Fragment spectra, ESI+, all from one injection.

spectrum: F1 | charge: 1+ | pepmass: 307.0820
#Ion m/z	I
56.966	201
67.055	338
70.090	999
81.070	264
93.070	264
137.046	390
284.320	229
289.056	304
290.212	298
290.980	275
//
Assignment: Tentative composition C15H15O7+. This scan alone may not settle the call. RT 239 s.

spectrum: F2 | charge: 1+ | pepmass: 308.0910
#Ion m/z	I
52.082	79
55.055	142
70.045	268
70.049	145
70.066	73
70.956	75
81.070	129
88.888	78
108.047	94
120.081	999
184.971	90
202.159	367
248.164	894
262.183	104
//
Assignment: Small ions: 81.070 C6H9+, 70.066 C4H8N+, 55.055 C4H7+. RT 239 s.

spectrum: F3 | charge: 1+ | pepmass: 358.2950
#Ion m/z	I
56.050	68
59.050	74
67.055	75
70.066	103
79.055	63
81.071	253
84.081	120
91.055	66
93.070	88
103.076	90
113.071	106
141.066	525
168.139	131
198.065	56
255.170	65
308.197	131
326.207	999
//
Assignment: Tentative composition C20H40NO4+. This scan alone may not settle the call. RT 239 s.

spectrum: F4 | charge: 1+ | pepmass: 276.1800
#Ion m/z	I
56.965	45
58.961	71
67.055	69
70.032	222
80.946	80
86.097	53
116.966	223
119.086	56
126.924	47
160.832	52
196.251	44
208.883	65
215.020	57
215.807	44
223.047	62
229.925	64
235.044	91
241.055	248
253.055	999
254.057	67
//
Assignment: Small ions: 86.097 C5H12N+, 67.055 C5H7+. RT 240 s.

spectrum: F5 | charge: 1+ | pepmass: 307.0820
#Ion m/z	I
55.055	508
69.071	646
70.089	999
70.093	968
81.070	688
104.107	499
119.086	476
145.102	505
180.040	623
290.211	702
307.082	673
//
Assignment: Tentative composition C15H15O7+. This scan alone may not settle the call. RT 240 s.

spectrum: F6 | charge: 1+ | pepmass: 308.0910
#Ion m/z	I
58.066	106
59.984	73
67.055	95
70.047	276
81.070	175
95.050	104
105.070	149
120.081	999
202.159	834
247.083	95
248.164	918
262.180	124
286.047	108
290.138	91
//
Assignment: Small ions: 105.070 C8H9+, 81.070 C6H9+, 67.055 C5H7+, 58.066 C3H8N+. RT 240 s.

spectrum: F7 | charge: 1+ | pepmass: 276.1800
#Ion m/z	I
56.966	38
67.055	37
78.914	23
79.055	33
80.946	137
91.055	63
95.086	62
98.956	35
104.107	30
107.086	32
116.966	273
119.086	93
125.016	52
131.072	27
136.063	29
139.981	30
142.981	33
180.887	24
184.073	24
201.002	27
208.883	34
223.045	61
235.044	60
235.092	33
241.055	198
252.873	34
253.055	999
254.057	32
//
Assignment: Small ions: 119.086 C9H11+, 95.086 C7H11+, 91.055 C7H7+. RT 241 s.

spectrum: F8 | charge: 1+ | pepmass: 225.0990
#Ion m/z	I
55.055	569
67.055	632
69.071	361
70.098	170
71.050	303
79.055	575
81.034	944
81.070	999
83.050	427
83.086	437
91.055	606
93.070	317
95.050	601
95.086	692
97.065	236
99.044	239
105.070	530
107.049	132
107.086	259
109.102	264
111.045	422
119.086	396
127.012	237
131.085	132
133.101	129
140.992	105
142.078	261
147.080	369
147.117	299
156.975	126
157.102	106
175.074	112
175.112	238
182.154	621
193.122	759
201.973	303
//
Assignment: Small ions: 157.102 C12H13+, 109.102 C8H13+, 107.086 C8H11+, 105.070 C8H9+, 95.086 C7H11+, 93.070 C7H9+, 91.055 C7H7+, 83.086 C6H11+, 81.070 C6H9+, 79.055 C6H7+, 69.071 C5H9+, 67.055 C5H7+, 55.055 C4H7+. Often a marker: 91.055 (benzyl or tropylium); isomers are possible. RT 241 s.

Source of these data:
Species: Papio
Mass spectrometer: Q Exactive
Study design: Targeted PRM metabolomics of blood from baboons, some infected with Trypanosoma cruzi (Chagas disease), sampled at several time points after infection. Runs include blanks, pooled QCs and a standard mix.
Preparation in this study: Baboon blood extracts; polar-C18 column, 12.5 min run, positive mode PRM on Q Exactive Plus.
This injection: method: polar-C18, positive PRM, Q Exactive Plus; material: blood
Title: Massive UTEP BB Pos PRM 04192019
